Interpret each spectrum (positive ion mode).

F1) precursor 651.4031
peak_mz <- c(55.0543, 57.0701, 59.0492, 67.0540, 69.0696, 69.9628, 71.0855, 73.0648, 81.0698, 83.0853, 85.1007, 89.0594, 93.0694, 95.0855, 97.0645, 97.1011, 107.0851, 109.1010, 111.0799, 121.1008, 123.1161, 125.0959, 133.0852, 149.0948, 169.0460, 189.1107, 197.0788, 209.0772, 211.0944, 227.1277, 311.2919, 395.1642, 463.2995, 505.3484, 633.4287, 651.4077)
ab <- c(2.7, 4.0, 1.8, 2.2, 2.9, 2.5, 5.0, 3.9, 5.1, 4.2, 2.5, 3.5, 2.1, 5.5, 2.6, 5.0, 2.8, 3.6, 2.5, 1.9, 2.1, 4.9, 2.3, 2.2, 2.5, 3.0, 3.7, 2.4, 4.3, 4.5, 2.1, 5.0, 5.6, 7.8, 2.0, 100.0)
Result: Fragments with one fitting formula: 125.0959 C8H13O+, 123.1161 C9H15+, 121.1008 C9H13+, 111.0799 C7H11O+, 109.1010 C8H13+, 107.0851 C8H11+, 97.1011 C7H13+, 97.0645 C6H9O+, 95.0855 C7H11+, 93.0694 C7H9+, 89.0594 C4H9O2+, 85.1007 C6H13+, 83.0853 C6H11+, 81.0698 C6H9+, 73.0648 C4H9O+, 71.0855 C5H11+, 69.0696 C5H9+, 67.0540 C5H7+, 59.0492 C3H7O+, 57.0701 C4H9+, 55.0543 C4H7+. Formula: undetermined. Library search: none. RT = 521 s

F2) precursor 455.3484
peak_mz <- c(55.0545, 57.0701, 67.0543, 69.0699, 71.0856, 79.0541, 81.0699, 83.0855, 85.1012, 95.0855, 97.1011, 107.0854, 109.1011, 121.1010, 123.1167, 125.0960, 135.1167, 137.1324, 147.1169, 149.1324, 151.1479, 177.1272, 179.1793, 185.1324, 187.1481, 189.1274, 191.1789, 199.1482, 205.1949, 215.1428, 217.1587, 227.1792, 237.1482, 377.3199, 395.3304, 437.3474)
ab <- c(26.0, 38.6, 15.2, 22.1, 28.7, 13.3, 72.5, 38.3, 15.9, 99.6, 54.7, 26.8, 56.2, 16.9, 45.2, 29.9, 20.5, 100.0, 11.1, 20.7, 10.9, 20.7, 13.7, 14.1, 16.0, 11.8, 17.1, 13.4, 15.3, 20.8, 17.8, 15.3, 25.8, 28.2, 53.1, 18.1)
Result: Fragments with one fitting formula: 151.1479 C11H19+, 149.1324 C11H17+, 147.1169 C11H15+, 137.1324 C10H17+, 135.1167 C10H15+, 125.0960 C8H13O+, 123.1167 C9H15+, 121.1010 C9H13+, 109.1011 C8H13+, 107.0854 C8H11+, 97.1011 C7H13+, 95.0855 C7H11+, 85.1012 C6H13+, 83.0855 C6H11+, 81.0699 C6H9+, 79.0541 C6H7+, 71.0856 C5H11+, 69.0699 C5H9+, 67.0543 C5H7+, 57.0701 C4H9+, 55.0545 C4H7+. Ranked ion formulas (unconfirmed): C25H47N2O5+, score 0.21. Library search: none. RT = 522 s

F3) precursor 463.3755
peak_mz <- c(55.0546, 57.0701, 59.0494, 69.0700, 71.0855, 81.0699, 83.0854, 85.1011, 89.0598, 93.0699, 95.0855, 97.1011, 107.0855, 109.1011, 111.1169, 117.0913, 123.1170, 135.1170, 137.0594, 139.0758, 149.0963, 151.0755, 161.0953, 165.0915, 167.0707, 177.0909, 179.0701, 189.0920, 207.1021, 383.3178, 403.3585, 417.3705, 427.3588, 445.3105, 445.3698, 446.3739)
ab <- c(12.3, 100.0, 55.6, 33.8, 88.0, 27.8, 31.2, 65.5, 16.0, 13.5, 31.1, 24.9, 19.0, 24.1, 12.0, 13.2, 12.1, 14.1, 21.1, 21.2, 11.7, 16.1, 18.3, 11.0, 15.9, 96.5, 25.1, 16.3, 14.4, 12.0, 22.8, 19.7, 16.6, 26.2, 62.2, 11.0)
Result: Ion formula probably C29H51O4+. This spectrum alone may not be enough to confirm it. RT = 523 s.
Assigned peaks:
55.0546 C4H7+
57.0701 C4H9+
59.0494 C3H7O+
69.0700 C5H9+
71.0855 C5H11+
81.0699 C6H9+
83.0854 C6H11+
85.1011 C6H13+
93.0699 C7H9+
95.0855 C7H11+
97.1011 C7H13+
107.0855 C8H11+
109.1011 C8H13+
111.1169 C8H15+
117.0913 C6H13O2+
123.1170 C9H15+
135.1170 C10H15+
137.0594 C8H9O2+
139.0758 C8H11O2+
149.0963 C10H13O+
151.0755 C9H11O2+
161.0953 C11H13O+
165.0915 C10H13O2+
167.0707 C9H11O3+
177.0909 C11H13O2+
179.0701 C10H11O3+
207.1021 C12H15O3+
Ranked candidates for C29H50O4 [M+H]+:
Cc1c(C)c2c(c(C)c1O)CCC(C)(CCCC(C)CCCC(C)(O)CCCC(C)(C)O)O2: 15%
Cc1c(C)c2c(c(C)c1O)CCC(C)(CCCC(C)CC(O)CC(C)CCCC(C)(C)O)O2: 3%
CC1=C(C)C(=O)C(CCC(C)(O)CCCC(C)CCCC(C)CCCC(C)CO)=C(C)C1=O: 3%
other: 79%

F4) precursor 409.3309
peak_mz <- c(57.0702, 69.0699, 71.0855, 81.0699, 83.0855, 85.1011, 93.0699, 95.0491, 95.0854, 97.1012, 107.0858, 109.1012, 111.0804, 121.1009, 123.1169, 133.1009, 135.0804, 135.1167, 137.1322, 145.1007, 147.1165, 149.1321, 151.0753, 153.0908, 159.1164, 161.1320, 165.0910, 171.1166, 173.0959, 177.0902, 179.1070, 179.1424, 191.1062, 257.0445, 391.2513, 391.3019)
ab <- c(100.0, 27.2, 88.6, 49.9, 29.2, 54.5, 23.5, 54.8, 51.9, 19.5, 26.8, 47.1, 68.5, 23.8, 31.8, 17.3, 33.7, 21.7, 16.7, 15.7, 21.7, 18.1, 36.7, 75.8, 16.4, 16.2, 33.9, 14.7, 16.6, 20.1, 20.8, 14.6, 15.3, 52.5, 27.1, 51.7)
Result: Ion formula probably C25H45O4+. Another ion of the same compound would help confirm this. RT = 523 s.
Assigned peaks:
57.0702 C4H9+
69.0699 C5H9+
71.0855 C5H11+
81.0699 C6H9+
83.0855 C6H11+
85.1011 C6H13+
93.0699 C7H9+
95.0491 C6H7O+
95.0854 C7H11+
97.1012 C7H13+
107.0858 C8H11+
109.1012 C8H13+
111.0804 C7H11O+
121.1009 C9H13+
123.1169 C9H15+
133.1009 C10H13+
135.0804 C9H11O+
135.1167 C10H15+
137.1322 C10H17+
145.1007 C11H13+
147.1165 C11H15+
149.1321 C11H17+
151.0753 C9H11O2+
153.0908 C9H13O2+
159.1164 C12H15+
161.1320 C12H17+
165.0910 C10H13O2+
171.1166 C13H15+
173.0959 C12H13O+
177.0902 C11H13O2+
179.1070 C11H15O2+
179.1424 C12H19O+
191.1062 C12H15O2+

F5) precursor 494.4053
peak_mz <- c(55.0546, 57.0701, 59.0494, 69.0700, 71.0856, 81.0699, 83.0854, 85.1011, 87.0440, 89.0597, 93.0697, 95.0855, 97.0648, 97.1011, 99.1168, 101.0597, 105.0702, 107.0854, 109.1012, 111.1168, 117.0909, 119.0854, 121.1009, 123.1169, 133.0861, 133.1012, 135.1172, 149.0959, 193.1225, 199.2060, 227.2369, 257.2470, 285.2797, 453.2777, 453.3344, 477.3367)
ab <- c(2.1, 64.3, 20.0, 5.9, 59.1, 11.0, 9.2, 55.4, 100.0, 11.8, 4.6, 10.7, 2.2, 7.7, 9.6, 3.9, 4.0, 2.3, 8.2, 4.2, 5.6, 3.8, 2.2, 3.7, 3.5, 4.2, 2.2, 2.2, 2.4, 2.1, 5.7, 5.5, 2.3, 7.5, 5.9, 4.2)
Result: Ion C26H56NO7+, likely [M+NH4]+ of C26H52O7; structure open. RT = 523 s.
Assigned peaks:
57.0701 C4H9+
59.0494 C3H7O+
69.0700 C5H9+
71.0856 C5H11+
81.0699 C6H9+
83.0854 C6H11+
85.1011 C6H13+
87.0440 C4H7O2+
93.0697 C7H9+
95.0855 C7H11+
97.1011 C7H13+
99.1168 C7H15+
109.1012 C8H13+
111.1168 C8H15+
117.0909 C6H13O2+
133.1012 C10H13+
227.2369 C15H31O+
257.2470 C16H33O2+
Ranked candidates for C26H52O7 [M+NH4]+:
CCCCCCCCCCCCCCCCOCCOCCOCCOCCOCC(=O)O: 15%
other: 85%

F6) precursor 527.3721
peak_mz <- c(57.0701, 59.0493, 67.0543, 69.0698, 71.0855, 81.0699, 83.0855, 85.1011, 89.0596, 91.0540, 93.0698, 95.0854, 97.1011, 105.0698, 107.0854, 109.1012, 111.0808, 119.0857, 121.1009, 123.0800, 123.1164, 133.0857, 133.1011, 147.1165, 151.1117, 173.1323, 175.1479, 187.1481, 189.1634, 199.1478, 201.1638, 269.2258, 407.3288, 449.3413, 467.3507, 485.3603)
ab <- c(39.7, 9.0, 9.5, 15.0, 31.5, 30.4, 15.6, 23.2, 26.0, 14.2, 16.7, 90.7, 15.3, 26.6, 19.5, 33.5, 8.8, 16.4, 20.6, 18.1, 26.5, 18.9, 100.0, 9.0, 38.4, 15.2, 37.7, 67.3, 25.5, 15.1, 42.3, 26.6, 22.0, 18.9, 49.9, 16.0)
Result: The ion is C33H51O5+. Class: Prenol lipids. A better scan would help confirm this. RT = 524 s.
Assigned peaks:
57.0701 C4H9+
59.0493 C3H7O+
67.0543 C5H7+
69.0698 C5H9+
71.0855 C5H11+
81.0699 C6H9+
83.0855 C6H11+
85.1011 C6H13+
91.0540 C7H7+
93.0698 C7H9+
95.0854 C7H11+
97.1011 C7H13+
105.0698 C8H9+
107.0854 C8H11+
109.1012 C8H13+
111.0808 C7H11O+
119.0857 C9H11+
121.1009 C9H13+
123.0800 C8H11O+
123.1164 C9H15+
133.1011 C10H13+
147.1165 C11H15+
151.1117 C10H15O+
173.1323 C13H17+
175.1479 C13H19+
187.1481 C14H19+
189.1634 C14H21+
199.1478 C15H19+
201.1638 C15H21+
269.2258 C20H29+
449.3413 C31H45O2+
467.3507 C31H47O3+
485.3603 C31H49O4+

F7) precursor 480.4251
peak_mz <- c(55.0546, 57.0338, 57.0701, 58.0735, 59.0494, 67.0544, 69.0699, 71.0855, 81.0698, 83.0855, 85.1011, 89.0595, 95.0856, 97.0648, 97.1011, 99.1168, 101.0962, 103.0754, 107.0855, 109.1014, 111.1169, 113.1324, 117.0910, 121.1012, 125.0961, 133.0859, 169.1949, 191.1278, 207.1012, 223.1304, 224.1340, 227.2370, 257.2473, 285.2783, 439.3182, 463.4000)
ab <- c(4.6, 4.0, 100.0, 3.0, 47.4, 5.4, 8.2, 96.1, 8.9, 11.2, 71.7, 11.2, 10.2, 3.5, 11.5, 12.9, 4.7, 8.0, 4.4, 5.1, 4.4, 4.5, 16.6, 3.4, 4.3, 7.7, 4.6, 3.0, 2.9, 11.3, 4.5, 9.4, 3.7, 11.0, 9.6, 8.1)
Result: Tentatively CCCCCCCCCCCCCOCC(C)OCC(C)OCC(C)OCCOCCO or a related isomer (C26H54O6, [M+NH4]+). Class: Organooxygen compounds. RT = 525 s.
Assigned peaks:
55.0546 C4H7+
57.0338 C3H5O+
57.0701 C4H9+
59.0494 C3H7O+
67.0544 C5H7+
69.0699 C5H9+
71.0855 C5H11+
81.0698 C6H9+
83.0855 C6H11+
85.1011 C6H13+
95.0856 C7H11+
97.1011 C7H13+
99.1168 C7H15+
101.0962 C6H13O+
103.0754 C5H11O2+
107.0855 C8H11+
109.1014 C8H13+
111.1169 C8H15+
113.1324 C8H17+
117.0910 C6H13O2+
125.0961 C8H13O+
169.1949 C12H25+
227.2370 C15H31O+
463.4000 C26H55O6+
Ranked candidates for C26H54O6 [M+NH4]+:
CCCCCCCCCCCCCOCC(C)OCC(C)OCC(C)OCCOCCO: 35%
CCCCCCCCCCCCCCOCC(C)OCC(C)OCCOCCOCCO: 5%
other: 60%

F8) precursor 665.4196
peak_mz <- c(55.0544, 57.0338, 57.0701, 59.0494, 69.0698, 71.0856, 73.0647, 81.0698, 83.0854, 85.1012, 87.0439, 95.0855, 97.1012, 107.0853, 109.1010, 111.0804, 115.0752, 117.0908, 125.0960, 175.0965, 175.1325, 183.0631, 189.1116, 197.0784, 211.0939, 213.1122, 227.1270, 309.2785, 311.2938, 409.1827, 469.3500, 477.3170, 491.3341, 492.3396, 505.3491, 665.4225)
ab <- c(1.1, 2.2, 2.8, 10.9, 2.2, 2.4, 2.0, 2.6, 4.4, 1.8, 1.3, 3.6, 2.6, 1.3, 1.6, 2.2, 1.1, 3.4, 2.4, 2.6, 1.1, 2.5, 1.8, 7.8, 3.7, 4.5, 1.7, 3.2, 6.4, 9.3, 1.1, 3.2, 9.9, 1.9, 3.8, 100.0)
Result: Fragments with one fitting formula: 125.0960 C8H13O+, 117.0908 C6H13O2+, 115.0752 C6H11O2+, 111.0804 C7H11O+, 109.1010 C8H13+, 107.0853 C8H11+, 97.1012 C7H13+, 95.0855 C7H11+, 87.0439 C4H7O2+, 85.1012 C6H13+, 83.0854 C6H11+, 81.0698 C6H9+, 73.0647 C4H9O+, 71.0856 C5H11+, 69.0698 C5H9+, 59.0494 C3H7O+, 57.0701 C4H9+, 57.0338 C3H5O+, 55.0544 C4H7+. Formula: undetermined. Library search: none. RT = 525 s

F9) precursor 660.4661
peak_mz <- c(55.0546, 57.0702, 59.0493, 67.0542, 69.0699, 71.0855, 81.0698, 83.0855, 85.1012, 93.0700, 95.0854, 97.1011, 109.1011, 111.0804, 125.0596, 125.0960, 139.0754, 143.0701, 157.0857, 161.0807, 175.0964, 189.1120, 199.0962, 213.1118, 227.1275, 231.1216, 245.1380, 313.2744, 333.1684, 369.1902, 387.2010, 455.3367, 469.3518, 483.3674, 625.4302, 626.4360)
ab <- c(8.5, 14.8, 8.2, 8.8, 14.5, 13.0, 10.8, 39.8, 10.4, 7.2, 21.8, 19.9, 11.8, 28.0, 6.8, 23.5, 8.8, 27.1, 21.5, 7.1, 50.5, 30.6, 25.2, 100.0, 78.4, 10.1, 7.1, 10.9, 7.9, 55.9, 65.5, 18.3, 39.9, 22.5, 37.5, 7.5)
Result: Ion formula probably C35H66NO10+. RT = 525 s.
Assigned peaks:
55.0546 C4H7+
57.0702 C4H9+
59.0493 C3H7O+
67.0542 C5H7+
69.0699 C5H9+
71.0855 C5H11+
81.0698 C6H9+
83.0855 C6H11+
85.1012 C6H13+
93.0700 C7H9+
95.0854 C7H11+
97.1011 C7H13+
109.1011 C8H13+
111.0804 C7H11O+
125.0596 C7H9O2+
125.0960 C8H13O+
139.0754 C8H11O2+
143.0701 C7H11O3+
157.0857 C8H13O3+
161.0807 C7H13O4+
175.0964 C8H15O4+
189.1120 C9H17O4+
199.0962 C10H15O4+
213.1118 C11H17O4+
227.1275 C12H19O4+
231.1216 C11H19O5+
245.1380 C12H21O5+
313.2744 C19H37O3+
333.1684 C19H25O5+
387.2010 C19H31O8+
455.3367 C26H47O6+
469.3518 C27H49O6+
483.3674 C28H51O6+
625.4302 C35H61O9+

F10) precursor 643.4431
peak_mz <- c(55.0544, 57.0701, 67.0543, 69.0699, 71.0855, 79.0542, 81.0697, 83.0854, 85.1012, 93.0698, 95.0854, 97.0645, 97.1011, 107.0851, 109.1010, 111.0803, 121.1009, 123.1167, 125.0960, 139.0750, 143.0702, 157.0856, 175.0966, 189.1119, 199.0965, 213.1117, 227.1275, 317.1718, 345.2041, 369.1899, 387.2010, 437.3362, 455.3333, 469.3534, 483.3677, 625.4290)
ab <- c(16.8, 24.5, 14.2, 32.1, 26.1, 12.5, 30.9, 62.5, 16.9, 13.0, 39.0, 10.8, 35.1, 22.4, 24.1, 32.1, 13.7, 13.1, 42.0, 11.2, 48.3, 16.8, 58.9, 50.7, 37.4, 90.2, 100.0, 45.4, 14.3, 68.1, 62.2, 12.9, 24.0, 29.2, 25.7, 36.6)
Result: Ion formula probably C35H63O10+. RT = 526 s.
Assigned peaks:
55.0544 C4H7+
57.0701 C4H9+
67.0543 C5H7+
69.0699 C5H9+
71.0855 C5H11+
79.0542 C6H7+
81.0697 C6H9+
83.0854 C6H11+
85.1012 C6H13+
93.0698 C7H9+
95.0854 C7H11+
97.0645 C6H9O+
97.1011 C7H13+
107.0851 C8H11+
109.1010 C8H13+
111.0803 C7H11O+
121.1009 C9H13+
123.1167 C9H15+
125.0960 C8H13O+
139.0750 C8H11O2+
143.0702 C7H11O3+
157.0856 C8H13O3+
175.0966 C8H15O4+
189.1119 C9H17O4+
199.0965 C10H15O4+
213.1117 C11H17O4+
227.1275 C12H19O4+
369.1899 C19H29O7+
387.2010 C19H31O8+
469.3534 C27H49O6+
483.3677 C28H51O6+
625.4290 C35H61O9+

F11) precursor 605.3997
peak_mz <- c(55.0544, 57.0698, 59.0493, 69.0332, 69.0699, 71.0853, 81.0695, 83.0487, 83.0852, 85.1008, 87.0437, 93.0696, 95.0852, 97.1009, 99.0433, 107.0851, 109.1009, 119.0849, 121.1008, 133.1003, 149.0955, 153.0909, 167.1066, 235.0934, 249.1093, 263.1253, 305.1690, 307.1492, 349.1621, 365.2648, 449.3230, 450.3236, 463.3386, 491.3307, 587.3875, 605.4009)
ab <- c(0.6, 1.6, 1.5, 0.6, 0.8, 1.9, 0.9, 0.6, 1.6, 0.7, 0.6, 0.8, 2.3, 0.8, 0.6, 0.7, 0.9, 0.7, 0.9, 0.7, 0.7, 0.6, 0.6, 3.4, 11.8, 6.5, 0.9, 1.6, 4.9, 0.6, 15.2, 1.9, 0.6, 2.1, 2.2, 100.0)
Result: Ion formula probably C33H58NaO8+. RT = 526 s.
Assigned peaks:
55.0544 C4H7+
57.0698 C4H9+
59.0493 C3H7O+
69.0332 C4H5O+
69.0699 C5H9+
71.0853 C5H11+
81.0695 C6H9+
83.0852 C6H11+
85.1008 C6H13+
87.0437 C4H7O2+
93.0696 C7H9+
95.0852 C7H11+
97.1009 C7H13+
107.0851 C8H11+
109.1009 C8H13+
119.0849 C9H11+
121.1008 C9H13+
133.1003 C10H13+
149.0955 C10H13O+
235.0934 C11H16NaO4+
249.1093 C12H18NaO4+
263.1253 C13H20NaO4+
349.1621 C17H26NaO6+
365.2648 C20H38NaO4+
449.3230 C25H46NaO5+
463.3386 C26H48NaO5+
605.4009 precursor

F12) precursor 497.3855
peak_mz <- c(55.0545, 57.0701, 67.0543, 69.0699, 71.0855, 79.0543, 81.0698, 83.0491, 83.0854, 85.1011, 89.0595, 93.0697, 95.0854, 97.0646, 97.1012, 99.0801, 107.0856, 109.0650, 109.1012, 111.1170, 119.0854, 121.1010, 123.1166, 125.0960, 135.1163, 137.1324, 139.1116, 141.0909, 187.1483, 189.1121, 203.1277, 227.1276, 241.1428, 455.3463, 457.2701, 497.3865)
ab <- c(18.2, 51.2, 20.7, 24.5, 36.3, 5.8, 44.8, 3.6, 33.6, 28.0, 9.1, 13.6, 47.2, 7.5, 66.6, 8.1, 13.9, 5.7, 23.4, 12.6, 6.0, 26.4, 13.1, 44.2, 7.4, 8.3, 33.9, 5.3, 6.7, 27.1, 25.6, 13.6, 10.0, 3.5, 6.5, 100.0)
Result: Fragments with one fitting formula: 141.0909 C8H13O2+, 139.1116 C9H15O+, 137.1324 C10H17+, 135.1163 C10H15+, 125.0960 C8H13O+, 123.1166 C9H15+, 121.1010 C9H13+, 119.0854 C9H11+, 111.1170 C8H15+, 109.1012 C8H13+, 109.0650 C7H9O+, 107.0856 C8H11+, 99.0801 C6H11O+, 97.1012 C7H13+, 97.0646 C6H9O+, 95.0854 C7H11+, 93.0697 C7H9+, 89.0595 C4H9O2+, 85.1011 C6H13+, 83.0854 C6H11+, 83.0491 C5H7O+, 81.0698 C6H9+, 79.0543 C6H7+, 71.0855 C5H11+, 69.0699 C5H9+, 67.0543 C5H7+, 57.0701 C4H9+, 55.0545 C4H7+. Formula: undetermined. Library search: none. RT = 527 s

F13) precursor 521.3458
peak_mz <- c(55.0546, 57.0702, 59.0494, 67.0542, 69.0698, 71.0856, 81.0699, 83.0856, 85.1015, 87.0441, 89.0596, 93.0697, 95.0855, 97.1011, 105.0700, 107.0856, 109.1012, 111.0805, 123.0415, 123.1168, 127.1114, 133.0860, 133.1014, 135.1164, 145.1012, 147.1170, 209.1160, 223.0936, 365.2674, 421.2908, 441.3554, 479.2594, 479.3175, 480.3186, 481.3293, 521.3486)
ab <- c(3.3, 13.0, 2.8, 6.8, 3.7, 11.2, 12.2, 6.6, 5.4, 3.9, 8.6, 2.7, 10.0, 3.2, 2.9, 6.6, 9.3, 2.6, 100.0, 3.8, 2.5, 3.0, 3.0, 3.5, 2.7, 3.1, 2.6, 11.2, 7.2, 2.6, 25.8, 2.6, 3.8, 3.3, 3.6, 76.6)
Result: Fragments with one fitting formula: 109.1012 C8H13+, 107.0856 C8H11+, 95.0855 C7H11+, 89.0596 C4H9O2+, 85.1015 C6H13+, 83.0856 C6H11+, 81.0699 C6H9+, 71.0856 C5H11+, 67.0542 C5H7+, 57.0702 C4H9+. Ranked ion formulas (unconfirmed): C28H50NaO7+, score 0.08. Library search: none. RT = 527 s

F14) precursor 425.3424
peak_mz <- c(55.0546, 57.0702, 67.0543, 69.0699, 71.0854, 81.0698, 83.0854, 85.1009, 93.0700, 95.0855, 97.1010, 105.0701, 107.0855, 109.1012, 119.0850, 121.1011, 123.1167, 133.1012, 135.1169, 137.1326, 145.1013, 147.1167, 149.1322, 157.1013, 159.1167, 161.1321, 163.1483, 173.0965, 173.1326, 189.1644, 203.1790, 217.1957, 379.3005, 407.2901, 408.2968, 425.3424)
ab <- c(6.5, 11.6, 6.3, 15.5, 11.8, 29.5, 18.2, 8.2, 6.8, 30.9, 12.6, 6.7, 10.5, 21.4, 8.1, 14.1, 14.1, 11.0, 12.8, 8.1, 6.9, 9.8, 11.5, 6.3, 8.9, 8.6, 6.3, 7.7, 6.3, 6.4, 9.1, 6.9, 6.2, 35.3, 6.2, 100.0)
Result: The ion is C29H45O2+. Class: Steroids and steroid derivatives. RT = 528 s.
Assigned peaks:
55.0546 C4H7+
57.0702 C4H9+
67.0543 C5H7+
69.0699 C5H9+
71.0854 C5H11+
81.0698 C6H9+
83.0854 C6H11+
85.1009 C6H13+
93.0700 C7H9+
95.0855 C7H11+
97.1010 C7H13+
105.0701 C8H9+
107.0855 C8H11+
109.1012 C8H13+
119.0850 C9H11+
121.1011 C9H13+
123.1167 C9H15+
133.1012 C10H13+
135.1169 C10H15+
137.1326 C10H17+
145.1013 C11H13+
147.1167 C11H15+
149.1322 C11H17+
157.1013 C12H13+
159.1167 C12H15+
161.1321 C12H17+
163.1483 C12H19+
173.0965 C12H13O+
173.1326 C13H17+
189.1644 C14H21+
203.1790 C15H23+
217.1957 C16H25+
425.3424 precursor

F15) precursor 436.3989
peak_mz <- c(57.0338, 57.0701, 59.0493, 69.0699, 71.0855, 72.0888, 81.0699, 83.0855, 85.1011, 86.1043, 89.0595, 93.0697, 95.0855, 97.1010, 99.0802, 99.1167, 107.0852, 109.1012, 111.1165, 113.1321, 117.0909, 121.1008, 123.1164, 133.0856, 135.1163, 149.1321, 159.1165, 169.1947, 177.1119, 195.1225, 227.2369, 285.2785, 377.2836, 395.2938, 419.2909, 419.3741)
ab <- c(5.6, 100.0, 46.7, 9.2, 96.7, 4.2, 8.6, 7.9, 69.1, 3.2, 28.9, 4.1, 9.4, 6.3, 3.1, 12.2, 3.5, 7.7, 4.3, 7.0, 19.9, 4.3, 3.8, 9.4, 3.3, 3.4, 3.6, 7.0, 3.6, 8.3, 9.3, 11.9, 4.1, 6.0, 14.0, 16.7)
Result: Tentatively CCCCCCCCCCCCOCC(C)OCC(C)OCC(C)OCC(C)O or a related isomer (C24H50O5, [M+NH4]+). RT = 529 s.
Assigned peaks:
57.0338 C3H5O+
57.0701 C4H9+
59.0493 C3H7O+
69.0699 C5H9+
71.0855 C5H11+
81.0699 C6H9+
83.0855 C6H11+
85.1011 C6H13+
93.0697 C7H9+
95.0855 C7H11+
97.1010 C7H13+
99.1167 C7H15+
109.1012 C8H13+
111.1165 C8H15+
113.1321 C8H17+
117.0909 C6H13O2+
121.1008 C9H13+
169.1947 C12H25+
195.1225 C8H19O5+
227.2369 C15H31O+
Ranked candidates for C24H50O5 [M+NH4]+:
CCCCCCCCCCCCOCC(C)OCC(C)OCC(C)OCC(C)O: 55%
2-[2-[2-(2-dodecoxypropoxy)propoxy]propoxy]propan-1-ol, CCCCCCCCCCCCOC(C)COC(C)COC(C)COC(C)CO: 21%
other: 24%

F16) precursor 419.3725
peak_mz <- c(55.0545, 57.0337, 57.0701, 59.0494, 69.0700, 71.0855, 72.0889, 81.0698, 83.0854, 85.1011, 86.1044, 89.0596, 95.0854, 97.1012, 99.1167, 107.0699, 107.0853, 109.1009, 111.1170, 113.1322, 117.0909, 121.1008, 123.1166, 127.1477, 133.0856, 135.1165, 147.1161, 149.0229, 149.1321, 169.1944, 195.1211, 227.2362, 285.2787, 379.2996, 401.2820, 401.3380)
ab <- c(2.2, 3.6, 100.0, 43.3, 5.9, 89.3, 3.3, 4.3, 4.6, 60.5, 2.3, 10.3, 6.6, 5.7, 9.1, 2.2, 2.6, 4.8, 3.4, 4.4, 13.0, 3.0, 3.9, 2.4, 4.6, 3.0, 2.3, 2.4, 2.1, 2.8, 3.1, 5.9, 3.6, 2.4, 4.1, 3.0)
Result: Tentatively CCCCCCCCCCCCOCC(C)OCC(C)OCC(C)OCC(C)O or a related isomer (C24H50O5, [M+H]+). RT = 530 s.
Assigned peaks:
57.0701 C4H9+
59.0494 C3H7O+
69.0700 C5H9+
71.0855 C5H11+
81.0698 C6H9+
83.0854 C6H11+
85.1011 C6H13+
95.0854 C7H11+
97.1012 C7H13+
99.1167 C7H15+
109.1009 C8H13+
113.1322 C8H17+
117.0909 C6H13O2+
227.2362 C15H31O+
Ranked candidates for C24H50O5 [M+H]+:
CCCCCCCCCCCCOCC(C)OCC(C)OCC(C)OCC(C)O: 53%
2-[2-[2-(2-dodecoxypropoxy)propoxy]propoxy]propan-1-ol, CCCCCCCCCCCCOC(C)COC(C)COC(C)COC(C)CO: 20%
other: 27%

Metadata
Source given for the study: built environment
MS platform: Q Exactive
Preparation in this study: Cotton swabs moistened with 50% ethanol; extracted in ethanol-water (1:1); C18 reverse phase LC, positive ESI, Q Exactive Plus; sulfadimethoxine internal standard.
This injection: setting: teaching building; material: cloth surface swab; extract: 50% ethanol; method: C18 positive ESI Q Exactive Plus; surface location: elevatorFloor
Title: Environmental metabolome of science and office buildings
